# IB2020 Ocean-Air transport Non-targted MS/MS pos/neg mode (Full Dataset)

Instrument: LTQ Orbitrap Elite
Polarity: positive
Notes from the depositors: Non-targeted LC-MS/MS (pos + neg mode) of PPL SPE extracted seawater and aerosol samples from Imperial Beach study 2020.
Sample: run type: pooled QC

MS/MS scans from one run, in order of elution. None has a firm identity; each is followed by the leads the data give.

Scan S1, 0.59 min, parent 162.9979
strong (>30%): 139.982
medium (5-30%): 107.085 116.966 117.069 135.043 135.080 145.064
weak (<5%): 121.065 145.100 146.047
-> Reads as inorganic or metal-containing ion. Confidence 0.80.

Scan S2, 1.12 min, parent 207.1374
strong (>30%): 207.136 [C13H19O2+ (precursor)]
medium (5-30%): 109.064 [C7H9O+ (loss of C6H10O)] 121.101 [C9H13+ (loss of C4H6O2)] 123.080 [C8H11O+ (loss of C5H8O)] 133.101 [C10H13+ (loss of C3H6O2)] 147.044 147.080 [C10H11O+ (loss of C3H8O)] 147.117 [C11H15+ (loss of C2H4O2)] 149.096 [C10H13O+ (loss of C3H6O)] 151.076 [C9H11O2+ (loss of C4H8)] 161.059 161.096 [C11H13O+ (loss of C2H6O)] 161.132 [C12H17+ (loss of CH2O2)] 165.055 165.091 [C10H13O2+ (loss of C3H6)] 165.127 [C11H17O+ (loss of C2H2O)] 179.070 179.106 [C11H15O2+ (loss of C2H4)] 189.053 189.090 189.126 [C13H17O+ (loss of H2O)] 189.163
-> Likely formula C13H18O2 ([M+H]+, ion C13H19O2+). Confidence 0.75.

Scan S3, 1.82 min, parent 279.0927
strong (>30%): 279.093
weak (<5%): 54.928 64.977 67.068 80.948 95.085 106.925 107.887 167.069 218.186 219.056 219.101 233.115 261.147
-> Ion formula probably C18H16OP+. This spectrum alone may not be enough to confirm it.

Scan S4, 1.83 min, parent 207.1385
strong (>30%): 207.136 [C13H19O2+ (precursor)]
medium (5-30%): 119.085 [C9H11+ (loss of C4H8O2)] 133.100 [C10H13+ (loss of C3H6O2)] 147.079 [C10H11O+ (loss of C3H8O)] 147.116 [C11H15+ (loss of C2H4O2)] 149.095 [C10H13O+ (loss of C3H6O)] 161.058 161.096 [C11H13O+ (loss of C2H6O)] 161.131 [C12H17+ (loss of CH2O2)] 165.054 165.091 [C10H13O2+ (loss of C3H6)] 179.070 179.106 [C11H15O2+ (loss of C2H4)] 179.141 [C12H19O+ (loss of CO)] 189.053 189.091 189.127 [C13H17O+ (loss of H2O)]
weak (<5%): 137.059 [C8H9O2+ (loss of C5H10)] 137.095 [C9H13O+ (loss of C4H6O)] 146.028 147.043 189.162
-> Composition C13H19O2+; not identified further. Confidence 1.00.

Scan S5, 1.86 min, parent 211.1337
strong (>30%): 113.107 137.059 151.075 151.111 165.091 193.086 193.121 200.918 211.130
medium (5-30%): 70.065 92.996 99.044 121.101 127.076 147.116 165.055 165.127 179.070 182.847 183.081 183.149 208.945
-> Precursor loses CH2O2 to 165.127, C2H6O to 165.091, C2H4O2 to 151.111. Fragments with one fitting formula: 147.116 C11H15+, 127.076 C7H11O2+, 121.101 C9H13+, 99.044 C5H7O2+.

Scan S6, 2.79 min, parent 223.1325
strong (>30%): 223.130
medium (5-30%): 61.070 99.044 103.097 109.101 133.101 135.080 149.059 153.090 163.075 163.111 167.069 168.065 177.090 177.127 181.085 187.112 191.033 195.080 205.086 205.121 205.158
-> Precursor loses H2O to 205.121, CH2O2 to 177.127, C2H6O to 177.090, C2H4O2 to 163.111. Ranked ion formulas (unconfirmed): C13H19O3+, score 0.89. Assuming C13H19O3+: fragments: 205.121 C13H17O2+, 187.112 C13H15O+, 181.085 C10H13O3+, 177.127 C12H17O+, 177.090 C11H13O2+, 167.069 C9H11O3+, 163.111 C11H15O+, 163.075 C10H11O2+, 153.090 C9H13O2+, 149.059 C9H9O2+, 135.080 C9H11O+, 133.101 C10H13+, 109.101 C8H13+, 99.044 C5H7O2+.

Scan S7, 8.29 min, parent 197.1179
strong (>30%): 179.106 [C11H15O2+ (loss of H2O)] 197.117 [C11H17O3+ (precursor)]
medium (5-30%): 74.907 109.065 [C7H9O+ (loss of C4H8O2)] 133.101 [C10H13+ (loss of CH2O2 + H2O)] 135.116 [C10H15+ (loss of CH2O3)] 137.059 [C8H9O2+ (loss of C3H8O)] 148.866 151.111 [C10H15O+ (loss of CH2O2)] 155.070 [C8H11O3+ (loss of C3H6)] 161.097 [C11H13O+ (loss of 2 H2O)] 179.070
weak (<5%): 56.046 64.053 67.021 78.113 86.070 101.039 [C8H5+ (loss of C3H12O3)] 137.096 [C9H13O+ (loss of C2H4O2)] 141.960 163.052 165.053
-> [M+H]+ of C11H16O3; a weak lead is Loliolide, CC1(C)CC(O)CC2(C)OC(=O)C=C12 or something close to it. Confidence 0.55.
Possible structures for C11H16O3 [M+H]+ (probability): Loliolide, CC1(C)CC(O)CC2(C)OC(=O)C=C12, p=0.33 | CC1(C)CC(O)CC2(C)OC1=CC2=O, p=0.04 | something else, p=0.63
